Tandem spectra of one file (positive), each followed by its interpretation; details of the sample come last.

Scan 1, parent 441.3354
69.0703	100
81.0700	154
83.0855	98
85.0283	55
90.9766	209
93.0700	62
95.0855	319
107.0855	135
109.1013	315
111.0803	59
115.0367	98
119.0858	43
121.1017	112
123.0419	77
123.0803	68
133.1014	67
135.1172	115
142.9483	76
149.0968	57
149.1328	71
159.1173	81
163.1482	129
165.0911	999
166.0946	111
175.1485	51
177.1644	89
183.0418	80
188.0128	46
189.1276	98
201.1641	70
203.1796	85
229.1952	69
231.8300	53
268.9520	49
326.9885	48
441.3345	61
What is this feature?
Ranked ion formulas (unconfirmed): C29H45O3+ (score 0.29, explains 75%). Low-mass fragments fit 163.1482 C12H19+, 159.1173 C12H15+, 149.1328 C11H17+, 135.1172 C10H15+, 133.1014 C10H13+, 123.0803 C8H11O+, 121.1017 C9H13+, 111.0803 C7H11O+, 109.1013 C8H13+, 107.0855 C8H11+, 95.0855 C7H11+, 93.0700 C7H9+, 85.0283 C4H5O2+, 83.0855 C6H11+, 81.0700 C6H9+, 69.0703 C5H9+. RT 368 s.

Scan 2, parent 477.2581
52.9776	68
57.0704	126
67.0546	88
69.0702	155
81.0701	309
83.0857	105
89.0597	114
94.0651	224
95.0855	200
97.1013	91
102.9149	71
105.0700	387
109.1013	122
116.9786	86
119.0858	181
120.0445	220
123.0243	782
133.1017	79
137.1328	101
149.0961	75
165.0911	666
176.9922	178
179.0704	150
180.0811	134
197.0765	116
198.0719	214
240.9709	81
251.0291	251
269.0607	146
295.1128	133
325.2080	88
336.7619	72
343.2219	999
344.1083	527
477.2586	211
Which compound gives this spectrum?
Composition C21H43NaO8P+; not identified further. This ion alone may not settle the call. RT 335 s.

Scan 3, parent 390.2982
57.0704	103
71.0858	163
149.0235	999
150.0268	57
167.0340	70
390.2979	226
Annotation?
Best ion formula, uncertain: C22H41NNaO3+. RT 364 s.

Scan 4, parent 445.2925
69.0702	55	C5H9+
81.0700	84	C6H9+
83.0857	43	C6H11+
95.0855	96	C7H11+
97.1011	65	C7H13+
107.0855	41	C8H11+
109.1014	109	C8H13+
119.0858	47	C9H11+
121.1013	55	C9H13+
123.1172	53	C9H15+
135.1171	70	C10H15+
149.0963	999	C10H13O+
161.1322	44	C12H17+
163.1481	43	C12H19+
165.0912	129	C10H13O2+
175.1122	43	C12H15O+
189.1276	154	C13H17O+
253.1951	47
255.2108	97
273.2213	125	C19H29O+
445.2924	107	C22H46KO6+ (precursor)
What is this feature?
Best ion formula, uncertain: C22H46KO6+. This ion alone may not settle the call. RT 346 s.

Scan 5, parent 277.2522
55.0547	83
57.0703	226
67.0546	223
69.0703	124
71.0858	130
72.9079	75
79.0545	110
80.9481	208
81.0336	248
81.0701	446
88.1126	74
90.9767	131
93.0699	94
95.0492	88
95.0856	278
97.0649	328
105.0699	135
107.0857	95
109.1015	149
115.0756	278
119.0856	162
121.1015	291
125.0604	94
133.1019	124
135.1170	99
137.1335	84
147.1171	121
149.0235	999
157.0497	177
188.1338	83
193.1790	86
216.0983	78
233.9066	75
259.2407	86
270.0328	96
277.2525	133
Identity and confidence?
Low-mass fragments fit 147.1171 C11H15+, 135.1170 C10H15+, 121.1015 C9H13+, 119.0856 C9H11+, 109.1015 C8H13+, 107.0857 C8H11+, 105.0699 C8H9+, 97.0649 C6H9O+, 95.0856 C7H11+, 95.0492 C6H7O+, 93.0699 C7H9+, 81.0701 C6H9+, 81.0336 C5H5O+, 79.0545 C6H7+, 71.0858 C5H11+, 69.0703 C5H9+, 67.0546 C5H7+, 57.0703 C4H9+, 55.0547 C4H7+. RT 374 s.

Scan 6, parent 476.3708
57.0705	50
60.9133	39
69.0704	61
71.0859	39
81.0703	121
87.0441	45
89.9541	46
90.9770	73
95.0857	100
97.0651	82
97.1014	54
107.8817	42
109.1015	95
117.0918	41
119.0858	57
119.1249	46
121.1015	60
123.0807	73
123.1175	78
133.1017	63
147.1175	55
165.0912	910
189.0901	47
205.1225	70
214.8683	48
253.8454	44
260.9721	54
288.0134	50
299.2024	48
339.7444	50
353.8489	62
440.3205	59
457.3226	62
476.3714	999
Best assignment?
Low-mass fragments fit 165.0912 C10H13O2+, 147.1175 C11H15+, 133.1017 C10H13+, 123.1175 C9H15+, 123.0807 C8H11O+, 121.1015 C9H13+, 119.0858 C9H11+, 109.1015 C8H13+, 97.1014 C7H13+, 97.0651 C6H9O+, 95.0857 C7H11+, 81.0703 C6H9+, 69.0704 C5H9+. RT 378 s.

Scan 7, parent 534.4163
154.1229	87	C9H16NO+
196.1337	999	C11H18NO2+
197.1371	106
256.1543	529	C13H22NO4+
257.1579	76
534.4166	63	C32H56NO5+ (precursor)
What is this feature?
Best ion formula, uncertain: C32H56NO5+. RT 347 s.

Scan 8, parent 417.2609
55.0547	26	C4H7+
57.0704	45	C4H9+
67.0546	23	C5H7+
69.0702	71	C5H9+
71.0858	51	C5H11+
74.0966	25
81.0700	65	C6H9+
83.0856	85	C6H11+
84.0531	22
90.9767	27
91.8890	40
95.0855	84	C7H11+
97.1013	48	C7H13+
99.0804	29	C6H11O+
109.1014	55	C8H13+
111.1169	52	C8H15+
119.0859	35	C9H11+
121.1015	29	C9H13+
123.1168	35	C9H15+
135.1170	36	C10H15+
140.1570	23
147.1173	31	C11H15+
157.1009	23	C12H13+
157.8137	27
165.0909	27	C10H13O2+
189.1637	23	C14H21+
240.8804	26
243.7540	23
315.2296	149	C19H32NaO2+
339.2293	47	C21H32NaO2+
345.8148	25
354.3368	68
355.3397	27
357.2397	152	C21H34NaO3+
359.2564	39	C21H36NaO3+
417.2611	999	C23H38NaO5+ (precursor)
Annotation?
Best ion formula, uncertain: C23H38NaO5+. RT 339 s.

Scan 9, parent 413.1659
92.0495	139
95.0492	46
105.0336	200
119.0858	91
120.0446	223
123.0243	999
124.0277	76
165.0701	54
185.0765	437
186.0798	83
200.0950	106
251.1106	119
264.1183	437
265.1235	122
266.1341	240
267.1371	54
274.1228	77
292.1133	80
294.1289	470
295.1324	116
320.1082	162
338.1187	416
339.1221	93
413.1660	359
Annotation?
Ranked ion formulas (unconfirmed): C23H23F2N2O3+ (score 0.19, explains 97%). Low-mass fragments fit 119.0858 C9H11+, 92.0495 C6H6N+. RT 337 s.

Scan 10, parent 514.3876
176.1049	181	C9H15NNaO+
177.0890	50	C9H14NaO2+
194.1157	687	C9H17NNaO2+
195.1190	67
218.1154	150	C11H17NNaO2+
236.1258	999	C11H19NNaO3+
237.1292	107
343.2611	65	C21H36NaO2+
496.3763	97	C30H51NNaO3+
514.3879	634	C30H53NNaO4+ (precursor)
What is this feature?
Best ion formula, uncertain: C30H53NNaO4+. This ion alone may not settle the call. RT 332 s.

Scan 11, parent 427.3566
81.0700	46	C6H9+
95.0855	46	C7H11+
109.1013	42	C8H13+
149.0963	156	C10H13O+
151.0755	45	C9H11O2+
165.0912	999	C10H13O2+
166.0945	108
205.1227	151	C13H17O2+
What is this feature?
Likely formula C29H46O2 ([M+H]+, ion C29H47O2+). Likely class: Prenol lipids. RT 352 s.
Ranked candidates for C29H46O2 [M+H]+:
  CC(C)=CCCC(C)=CCCC(C)CCCC1(C)CCc2c(C)c(O)c(C)c(C)c2O1: 0.46
  CC(C)=CCCC(C)=CCCC(C)=CCCC(C)CCc1c(C)c(O)c(C)c(C)c1O: 0.06
  other: 0.48

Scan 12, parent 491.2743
59.0496	247	C3H7O+
83.0855	50	C6H11+
83.9620	54
89.0598	66	C4H9O2+
90.9767	81
95.0854	69	C7H11+
97.0648	110	C6H9O+
98.0461	55
99.0803	54	C6H11O+
101.0601	48	C5H9O2+
107.0857	58	C8H11+
109.0648	56	C7H9O+
109.1013	129	C8H13+
119.0855	56	C9H11+
134.8938	59
135.1168	63	C10H15+
148.0254	55
155.0106	71
165.0911	82	C10H13O2+
176.9925	999	C3H7NaO5P+
177.9955	61
195.0035	388	C3H9NaO6P+
196.1337	444
214.1443	420
251.0289	584	C6H13NaO7P+
304.9563	60
319.9624	58
339.2892	112	C21H39O3+
399.2270	117	C19H37NaO5P+
447.5186	57
476.2190	60
491.2750	751	C22H45NaO8P+ (precursor)
Best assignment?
Tentatively the lipid LPG O-16:1 (C22H45O8P, [M+Na]+). This scan alone may not settle the call. RT 358 s.

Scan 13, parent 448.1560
67.0547	41	C5H7+
71.0495	45	C4H7O+
81.0701	94	C6H9+
83.0857	44	C6H11+
95.0855	99	C7H11+
98.9842	83
108.0446	63	C6H6NO+
109.1015	56	C8H13+
110.0602	465	C6H8NO+
120.0447	414	C7H6NO+
121.1015	44
123.0243	999	C7H4FO+
124.0277	84
135.1173	52
136.0397	65
149.0963	78	C10H13O+
155.0106	186
183.0420	110
185.0764	52	C13H10F+
189.1278	64
196.0764	40
213.0712	80	C14H10FO+
214.0664	147	C13H9FNO+
241.0660	160
269.0607	73
295.1129	79
320.1081	71
360.1039	104	C22H15FNO3+
Which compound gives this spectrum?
Best ion formula, uncertain: C26H23FNO5+. This scan alone may not settle the call. RT 333 s.

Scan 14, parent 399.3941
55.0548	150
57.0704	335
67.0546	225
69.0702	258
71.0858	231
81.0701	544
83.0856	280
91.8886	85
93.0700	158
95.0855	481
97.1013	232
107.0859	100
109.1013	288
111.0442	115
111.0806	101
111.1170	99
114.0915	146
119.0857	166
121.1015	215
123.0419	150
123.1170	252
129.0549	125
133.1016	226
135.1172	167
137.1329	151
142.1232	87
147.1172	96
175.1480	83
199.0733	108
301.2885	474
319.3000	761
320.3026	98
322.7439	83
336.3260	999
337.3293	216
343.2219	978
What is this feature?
Low-mass fragments fit 147.1172 C11H15+, 142.1232 C8H16NO+, 137.1329 C10H17+, 135.1172 C10H15+, 133.1016 C10H13+, 129.0549 C6H9O3+, 123.1170 C9H15+, 121.1015 C9H13+, 119.0857 C9H11+, 114.0915 C6H12NO+, 111.1170 C8H15+, 111.0806 C7H11O+, 111.0442 C6H7O2+, 109.1013 C8H13+, 107.0859 C8H11+, 97.1013 C7H13+, 95.0855 C7H11+, 93.0700 C7H9+, 83.0856 C6H11+, 81.0701 C6H9+, 71.0858 C5H11+, 69.0702 C5H9+, 67.0546 C5H7+, 57.0704 C4H9+, 55.0548 C4H7+. RT 366 s.

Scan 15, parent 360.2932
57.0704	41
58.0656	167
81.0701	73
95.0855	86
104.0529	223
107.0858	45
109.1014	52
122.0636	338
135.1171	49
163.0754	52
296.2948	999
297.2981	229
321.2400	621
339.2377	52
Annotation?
Low-mass fragments fit 109.1014 C8H13+, 95.0855 C7H11+, 81.0701 C6H9+, 58.0656 C3H8N+. RT 365 s.

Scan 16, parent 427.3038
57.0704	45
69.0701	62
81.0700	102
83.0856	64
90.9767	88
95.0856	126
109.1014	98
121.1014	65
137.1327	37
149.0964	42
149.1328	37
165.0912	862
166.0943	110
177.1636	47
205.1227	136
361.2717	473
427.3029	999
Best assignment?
Low-mass fragments fit 165.0912 C10H13O2+, 121.1014 C9H13+, 109.1014 C8H13+, 95.0856 C7H11+, 83.0856 C6H11+, 81.0700 C6H9+, 69.0701 C5H9+, 57.0704 C4H9+. RT 375 s.

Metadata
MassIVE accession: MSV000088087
